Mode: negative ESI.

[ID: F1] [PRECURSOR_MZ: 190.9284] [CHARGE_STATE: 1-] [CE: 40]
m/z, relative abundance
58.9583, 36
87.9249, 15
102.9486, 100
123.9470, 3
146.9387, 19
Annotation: Likely inorganic or metal-containing ion. Confidence 0.80. Retention 615 s.

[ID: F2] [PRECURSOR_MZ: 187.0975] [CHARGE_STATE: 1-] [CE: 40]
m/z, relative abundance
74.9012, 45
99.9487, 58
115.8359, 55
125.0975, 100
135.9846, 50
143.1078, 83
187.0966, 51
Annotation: C9H15O4-; most likely C9H16O4 as [M-H]-. No structure assigned. Retention 613 s.

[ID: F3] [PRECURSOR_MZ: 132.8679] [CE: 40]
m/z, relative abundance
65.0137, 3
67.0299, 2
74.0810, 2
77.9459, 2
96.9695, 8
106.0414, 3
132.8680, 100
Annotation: Formula: undetermined. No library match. Retention 618 s.

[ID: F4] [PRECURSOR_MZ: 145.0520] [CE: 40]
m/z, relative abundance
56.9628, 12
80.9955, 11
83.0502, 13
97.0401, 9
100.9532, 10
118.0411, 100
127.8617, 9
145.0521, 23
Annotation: C7H5N4-; most likely C7H6N4 as [M-H]-. No structure assigned. This scan alone may not settle the call. Confidence 0.72. Retention 613 s.
Annotated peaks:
  m/z 118.0411 C6H4N3- (loss of HCN)
  m/z 145.0521 C7H5N4- precursor

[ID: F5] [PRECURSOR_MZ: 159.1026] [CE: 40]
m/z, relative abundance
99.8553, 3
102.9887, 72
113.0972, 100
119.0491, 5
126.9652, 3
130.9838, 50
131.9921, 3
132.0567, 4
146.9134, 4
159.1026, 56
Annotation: Best ion formula, uncertain: C8H15O3-. Retention 615 s.

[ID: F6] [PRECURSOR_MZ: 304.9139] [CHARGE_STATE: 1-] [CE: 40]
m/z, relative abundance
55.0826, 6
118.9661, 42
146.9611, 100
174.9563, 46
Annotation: Likely inorganic or metal-containing ion. Confidence 0.80. Retention 614 s.

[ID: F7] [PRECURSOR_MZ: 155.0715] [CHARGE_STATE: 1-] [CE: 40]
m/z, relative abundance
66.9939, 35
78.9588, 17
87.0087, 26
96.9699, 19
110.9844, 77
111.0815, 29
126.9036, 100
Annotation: Formula: undetermined. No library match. The spectrum may be mixed. Retention 618 s.

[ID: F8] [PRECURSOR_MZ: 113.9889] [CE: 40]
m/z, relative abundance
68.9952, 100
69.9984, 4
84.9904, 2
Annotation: Likely Trifluoroacetic acid, O=C(O)C(F)(F)F (C2HF3O2, [M-H]-). What was isolated is the M+1 isotope of that ion. Confidence 0.77. Retention 610 s.

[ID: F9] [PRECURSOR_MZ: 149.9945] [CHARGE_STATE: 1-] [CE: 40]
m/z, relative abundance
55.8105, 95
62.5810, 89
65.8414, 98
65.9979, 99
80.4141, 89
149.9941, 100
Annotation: Likely inorganic or metal-containing ion. This scan alone may not settle the call. Confidence 0.78. Retention 615 s.

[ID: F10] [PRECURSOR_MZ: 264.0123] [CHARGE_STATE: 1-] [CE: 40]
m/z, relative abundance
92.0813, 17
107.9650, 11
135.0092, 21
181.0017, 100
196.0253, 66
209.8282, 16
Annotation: C9H7NNaO7-; most likely C8H7NO5 as [M-H+HCOONa]-. No structure assigned. Another ion of the same compound would help confirm this. Confidence 0.83. Retention 614 s.
Annotated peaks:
  m/z 196.0253 C8H6NO5- (loss of CHNaO2)

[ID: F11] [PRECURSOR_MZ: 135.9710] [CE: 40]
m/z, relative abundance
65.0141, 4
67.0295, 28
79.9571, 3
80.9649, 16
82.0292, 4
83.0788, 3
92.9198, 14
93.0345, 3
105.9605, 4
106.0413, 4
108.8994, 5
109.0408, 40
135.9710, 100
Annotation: C2H2NO4S-; most likely C2H3NO4S as [M-H]-. No structure assigned. Retention 619 s.

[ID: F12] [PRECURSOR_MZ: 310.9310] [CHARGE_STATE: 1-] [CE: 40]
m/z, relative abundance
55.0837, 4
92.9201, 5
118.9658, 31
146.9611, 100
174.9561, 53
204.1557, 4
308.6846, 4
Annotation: Likely inorganic or metal-containing ion. This scan alone may not settle the call. Confidence 0.78. Retention 611 s.

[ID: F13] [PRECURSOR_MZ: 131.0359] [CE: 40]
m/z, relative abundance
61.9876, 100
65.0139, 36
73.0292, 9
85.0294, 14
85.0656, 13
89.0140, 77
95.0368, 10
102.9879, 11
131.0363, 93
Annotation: Losses from the precursor: CH2O2 to 85.0294. Formula: undetermined. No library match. Retention 613 s.

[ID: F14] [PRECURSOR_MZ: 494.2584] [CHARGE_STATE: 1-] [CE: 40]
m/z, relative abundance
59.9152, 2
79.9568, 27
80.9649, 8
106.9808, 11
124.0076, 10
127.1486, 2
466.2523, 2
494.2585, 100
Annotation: C26H40NO6S-; most likely C26H41NO6S as [M-H]-. No structure assigned. Confidence 0.85. Retention 615 s.
Candidates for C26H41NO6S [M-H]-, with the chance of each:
  0.06 CC(=CCC(=O)NCCS(=O)(=O)O)C1CCC2C3C(O)CC4CC(=O)CCC4(C)C3CCC12C
  0.04 CC(CCC(=O)NCCS(=O)(=O)O)C1CCC2C3C=CC4CC(=O)CCC4(C)C3CC(O)C12C (in silico)
  0.90 not listed
Annotated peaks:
  m/z 80.9649 HO3S-
  m/z 106.9808 C2H3O3S-
  m/z 124.0076 C2H6NO3S-
  m/z 127.1486 C9H19-
  m/z 494.2585 C26H40NO6S- precursor

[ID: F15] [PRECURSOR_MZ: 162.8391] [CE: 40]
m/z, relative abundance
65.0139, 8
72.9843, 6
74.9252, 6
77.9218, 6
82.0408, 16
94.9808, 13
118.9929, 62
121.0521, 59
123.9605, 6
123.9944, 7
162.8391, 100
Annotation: Formula: undetermined. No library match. The spectrum may be mixed. Retention 611 s.

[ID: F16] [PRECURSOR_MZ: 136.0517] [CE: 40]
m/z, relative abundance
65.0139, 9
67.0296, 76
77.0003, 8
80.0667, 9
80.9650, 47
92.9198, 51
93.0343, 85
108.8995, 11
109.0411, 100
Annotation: C6H6N3O-; most likely C6H7N3O as [M-H]-. No structure assigned. The spectrum may be mixed. Retention 612 s.

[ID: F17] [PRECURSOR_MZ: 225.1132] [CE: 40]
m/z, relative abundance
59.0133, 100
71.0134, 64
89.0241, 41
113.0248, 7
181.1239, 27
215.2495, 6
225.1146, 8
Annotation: C12H17O4-; most likely C12H18O4 as [M-H]-. No structure assigned. Confidence 0.71. Retention 619 s.
Annotated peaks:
  m/z 59.0133 C2H3O2-
  m/z 71.0134 C3H3O2-
  m/z 89.0241 C3H5O3-
  m/z 113.0248 C5H5O3-
  m/z 181.1239 C11H17O2- (loss of CO2)
  m/z 225.1146 C12H17O4- precursor

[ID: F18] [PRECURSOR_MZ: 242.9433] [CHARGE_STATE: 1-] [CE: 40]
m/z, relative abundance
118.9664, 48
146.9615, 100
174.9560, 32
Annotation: Likely inorganic or metal-containing ion. Confidence 0.80. Retention 613 s.

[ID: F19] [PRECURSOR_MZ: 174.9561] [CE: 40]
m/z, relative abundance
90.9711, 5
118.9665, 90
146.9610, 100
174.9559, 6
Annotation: Reads as calcium adduct ion (CaC3H3O6-). Confidence 0.89. Retention 618 s.

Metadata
Organism or sample type: Canis lupus familiaris
Acquired on: Thermo Q Exactive Orbitrap
Run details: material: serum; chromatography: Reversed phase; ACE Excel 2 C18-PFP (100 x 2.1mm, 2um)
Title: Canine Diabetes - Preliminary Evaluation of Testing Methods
